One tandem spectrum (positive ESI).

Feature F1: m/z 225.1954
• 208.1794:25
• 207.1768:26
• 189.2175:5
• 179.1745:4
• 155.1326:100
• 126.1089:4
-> The ion is C13H25N2O+. A better scan would help confirm this. Some main peaks are unassigned, so the spectrum may be mixed. It comes off at 6.4 min.

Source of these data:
Source: Homo sapiens
Acquired on: LTQ Orbitrap Velos
This injection: method: lipidomics LC-MS/MS, HSST3 column, positive mode; material: primary lung fibroblasts; treatment: mock infection (control); time: 0 h
Title: Primary human fibroblasts Lipidome response to an icMERS coronavirus (GNPS)
Keywords: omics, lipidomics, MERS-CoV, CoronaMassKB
